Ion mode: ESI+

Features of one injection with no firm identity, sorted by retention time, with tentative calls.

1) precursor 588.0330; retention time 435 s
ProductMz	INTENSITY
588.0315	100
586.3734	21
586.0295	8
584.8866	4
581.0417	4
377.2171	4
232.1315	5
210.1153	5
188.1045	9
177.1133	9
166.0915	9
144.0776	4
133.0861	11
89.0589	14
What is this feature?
Fragments with one fitting formula: 133.0861 C6H13O3+, 89.0589 C4H9O2+. Commonly read as 133.0861 (polyethylene glycol unit), 89.0589 (polyethylene glycol unit), though other structures fit. No formula scored well. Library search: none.

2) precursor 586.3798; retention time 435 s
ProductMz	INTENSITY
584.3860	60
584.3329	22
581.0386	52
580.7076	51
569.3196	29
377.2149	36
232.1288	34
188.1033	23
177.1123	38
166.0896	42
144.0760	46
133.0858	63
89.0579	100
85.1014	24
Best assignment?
Ion formula probably C27H56NO12+. This spectrum alone may not be enough to confirm it.

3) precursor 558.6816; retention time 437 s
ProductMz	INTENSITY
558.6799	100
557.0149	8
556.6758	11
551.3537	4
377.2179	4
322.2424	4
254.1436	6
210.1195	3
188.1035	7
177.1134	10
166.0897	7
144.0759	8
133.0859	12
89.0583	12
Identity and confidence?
Fragments with one fitting formula: 144.0759 C5H10N3O2+, 133.0859 C6H13O3+. Commonly read as 133.0859 (polyethylene glycol unit), though other structures fit. No formula scored well. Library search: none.

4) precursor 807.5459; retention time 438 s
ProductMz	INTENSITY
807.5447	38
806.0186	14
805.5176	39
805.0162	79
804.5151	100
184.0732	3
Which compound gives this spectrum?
Ion formula probably C40H80NaO14+. This ion alone may not settle the call.

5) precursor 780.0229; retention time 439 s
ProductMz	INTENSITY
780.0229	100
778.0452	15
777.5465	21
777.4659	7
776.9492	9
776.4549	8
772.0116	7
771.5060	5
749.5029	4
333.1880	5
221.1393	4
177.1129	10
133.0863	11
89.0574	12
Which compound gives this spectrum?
Fragments with one fitting formula: 133.0863 C6H13O3+. Commonly read as 133.0863 (polyethylene glycol unit), though other structures fit. No formula scored well. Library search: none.

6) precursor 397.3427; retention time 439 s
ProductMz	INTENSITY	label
397.3431	81	precursor
132.0839	5
131.0813	100	C5H11N2O2+
115.0572	4
114.0543	47	C5H8NO2+
113.0698	3
Identity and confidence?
Ion C23H45N2O3+, likely [M+H]+ of C23H44N2O3; structure open.
Possible structures for C23H44N2O3 [M+H]+ (probability): CCCCCCCCCCCCCCCCCC(=O)NCCN1CCOC1=O (in silico) 16%; none of these 84%

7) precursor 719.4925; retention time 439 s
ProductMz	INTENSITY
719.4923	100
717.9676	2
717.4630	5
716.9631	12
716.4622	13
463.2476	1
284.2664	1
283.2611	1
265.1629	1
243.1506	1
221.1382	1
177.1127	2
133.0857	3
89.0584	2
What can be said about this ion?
Ion formula probably C36H72NaO12+.

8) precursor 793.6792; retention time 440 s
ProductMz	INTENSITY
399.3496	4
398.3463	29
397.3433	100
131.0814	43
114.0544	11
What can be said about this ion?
Possibly a dimer of the ion at 397.3433. Fragments with one fitting formula: 131.0814 C5H11N2O2+, 114.0544 C5H8NO2+. No formula scored well. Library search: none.

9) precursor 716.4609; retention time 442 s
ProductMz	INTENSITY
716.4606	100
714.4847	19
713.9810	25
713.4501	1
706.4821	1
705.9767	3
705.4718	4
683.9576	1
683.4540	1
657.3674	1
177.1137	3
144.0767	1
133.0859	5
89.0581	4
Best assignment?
Ion formula probably C34H70NO12S+. A better scan would help confirm this.

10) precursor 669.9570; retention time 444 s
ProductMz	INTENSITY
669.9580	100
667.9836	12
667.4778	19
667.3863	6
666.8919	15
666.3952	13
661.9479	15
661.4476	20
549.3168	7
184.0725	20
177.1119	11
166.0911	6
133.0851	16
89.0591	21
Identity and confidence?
Fragments with one fitting formula: 89.0591 C4H9O2+. Commonly read as 89.0591 (polyethylene glycol unit), though other structures fit. No formula scored well. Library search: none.

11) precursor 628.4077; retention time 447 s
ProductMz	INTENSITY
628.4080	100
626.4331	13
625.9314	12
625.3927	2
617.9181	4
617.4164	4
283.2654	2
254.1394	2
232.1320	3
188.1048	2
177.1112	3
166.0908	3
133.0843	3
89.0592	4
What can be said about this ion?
Ion formula probably C30H62NO10S+. A better scan would help confirm this.

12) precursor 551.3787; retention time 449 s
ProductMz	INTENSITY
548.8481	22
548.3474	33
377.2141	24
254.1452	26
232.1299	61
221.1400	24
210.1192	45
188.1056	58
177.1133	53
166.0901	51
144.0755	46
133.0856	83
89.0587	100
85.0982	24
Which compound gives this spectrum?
Fragments with one fitting formula: 133.0856 C6H13O3+. Commonly read as 133.0856 (polyethylene glycol unit), though other structures fit. No formula scored well. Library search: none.

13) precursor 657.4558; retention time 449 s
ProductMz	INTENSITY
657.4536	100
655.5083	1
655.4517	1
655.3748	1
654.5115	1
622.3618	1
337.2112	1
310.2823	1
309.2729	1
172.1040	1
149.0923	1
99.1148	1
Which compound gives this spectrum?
The ion is C34H66NaO10+. A better scan would help confirm this.

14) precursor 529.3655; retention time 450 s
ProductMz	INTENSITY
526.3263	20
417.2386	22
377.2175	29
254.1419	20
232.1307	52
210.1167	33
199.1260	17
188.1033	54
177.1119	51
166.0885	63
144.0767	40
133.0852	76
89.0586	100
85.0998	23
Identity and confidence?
Fragments with one fitting formula: 144.0767 C5H10N3O2+. No formula scored well. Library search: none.

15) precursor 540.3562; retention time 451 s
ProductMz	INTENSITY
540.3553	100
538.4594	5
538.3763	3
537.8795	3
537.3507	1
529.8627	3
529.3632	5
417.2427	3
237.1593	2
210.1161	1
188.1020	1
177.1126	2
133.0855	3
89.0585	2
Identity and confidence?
Fragments with one fitting formula: 133.0855 C6H13O3+. Commonly read as 133.0855 (polyethylene glycol unit), though other structures fit. No formula scored well. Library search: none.

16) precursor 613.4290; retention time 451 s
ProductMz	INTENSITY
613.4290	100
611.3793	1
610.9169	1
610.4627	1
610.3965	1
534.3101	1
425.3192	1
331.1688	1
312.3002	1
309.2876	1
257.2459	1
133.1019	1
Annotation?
Ion formula probably C32H62NaO9+. A better scan would help confirm this.

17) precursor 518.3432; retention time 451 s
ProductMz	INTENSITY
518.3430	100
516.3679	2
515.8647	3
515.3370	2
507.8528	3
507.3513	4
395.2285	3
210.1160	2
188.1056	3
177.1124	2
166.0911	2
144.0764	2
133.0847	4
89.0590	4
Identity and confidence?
Fragments with one fitting formula: 144.0764 C5H10N3O2+, 89.0590 C4H9O2+. Commonly read as 89.0590 (polyethylene glycol unit), though other structures fit. No formula scored well. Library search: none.

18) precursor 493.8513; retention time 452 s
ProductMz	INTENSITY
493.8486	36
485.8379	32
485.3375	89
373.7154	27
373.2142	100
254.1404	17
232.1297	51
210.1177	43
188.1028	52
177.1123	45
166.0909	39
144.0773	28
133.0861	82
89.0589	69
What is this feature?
Fragments with one fitting formula: 133.0861 C6H13O3+, 89.0589 C4H9O2+. Commonly read as 133.0861 (polyethylene glycol unit), 89.0589 (polyethylene glycol unit), though other structures fit. No formula scored well. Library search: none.

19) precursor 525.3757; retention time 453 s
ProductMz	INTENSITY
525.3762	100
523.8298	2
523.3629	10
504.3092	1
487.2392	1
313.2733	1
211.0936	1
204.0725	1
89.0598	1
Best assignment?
The ion is C28H54NaO7+. A better scan would help confirm this.

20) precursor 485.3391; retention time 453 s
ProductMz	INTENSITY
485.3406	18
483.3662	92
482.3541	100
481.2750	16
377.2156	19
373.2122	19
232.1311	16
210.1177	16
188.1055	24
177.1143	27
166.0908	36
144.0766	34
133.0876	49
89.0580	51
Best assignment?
Fragments with one fitting formula: 144.0766 C5H10N3O2+. No formula scored well. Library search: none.

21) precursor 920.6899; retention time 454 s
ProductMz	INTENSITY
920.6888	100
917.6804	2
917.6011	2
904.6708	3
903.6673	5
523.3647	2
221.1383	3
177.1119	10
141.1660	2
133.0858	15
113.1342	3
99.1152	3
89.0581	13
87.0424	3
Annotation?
Ion formula probably C46H98NO16+. A better scan would help confirm this.

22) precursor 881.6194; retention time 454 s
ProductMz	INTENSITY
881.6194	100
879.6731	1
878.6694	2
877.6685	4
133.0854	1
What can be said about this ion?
Ion formula probably C44H90NaO15+. This ion alone may not settle the call.

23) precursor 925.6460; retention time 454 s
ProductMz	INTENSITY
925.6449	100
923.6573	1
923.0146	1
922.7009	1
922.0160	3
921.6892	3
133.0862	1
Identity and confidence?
Ion formula probably C46H94NaO16+. This ion alone may not settle the call.

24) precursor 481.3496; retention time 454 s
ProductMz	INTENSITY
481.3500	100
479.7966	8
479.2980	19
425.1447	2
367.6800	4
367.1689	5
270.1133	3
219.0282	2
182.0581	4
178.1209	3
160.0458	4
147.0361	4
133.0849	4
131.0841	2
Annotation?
The ion is C26H50NaO6+. This ion alone may not settle the call.

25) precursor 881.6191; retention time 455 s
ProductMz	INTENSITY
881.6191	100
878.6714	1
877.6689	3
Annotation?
Ion formula probably C44H90NaO15+. This ion alone may not settle the call.

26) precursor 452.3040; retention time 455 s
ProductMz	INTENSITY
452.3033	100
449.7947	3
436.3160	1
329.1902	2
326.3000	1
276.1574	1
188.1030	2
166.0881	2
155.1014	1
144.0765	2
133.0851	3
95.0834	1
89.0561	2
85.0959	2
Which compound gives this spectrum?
Fragments with one fitting formula: 144.0765 C5H10N3O2+. No formula scored well. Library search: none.

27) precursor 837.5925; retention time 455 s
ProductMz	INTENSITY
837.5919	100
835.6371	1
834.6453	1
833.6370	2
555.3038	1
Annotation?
Ion formula probably C42H86NaO14+. This ion alone may not settle the call.

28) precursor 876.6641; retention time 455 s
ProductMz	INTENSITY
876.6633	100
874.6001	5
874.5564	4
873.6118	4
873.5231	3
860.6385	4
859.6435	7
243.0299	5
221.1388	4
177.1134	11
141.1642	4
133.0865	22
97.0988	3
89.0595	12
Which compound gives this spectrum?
Ion formula probably C44H94NO15+. A better scan would help confirm this.

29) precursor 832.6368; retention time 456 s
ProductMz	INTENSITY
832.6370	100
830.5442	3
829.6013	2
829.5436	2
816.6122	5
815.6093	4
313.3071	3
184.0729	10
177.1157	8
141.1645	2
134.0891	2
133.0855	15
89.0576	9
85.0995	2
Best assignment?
Mass differences fit NH3 to 815.6093. Fragments with one fitting formula: 133.0855 C6H13O3+. Commonly read as 133.0855 (polyethylene glycol unit), though other structures fit. No formula scored well. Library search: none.
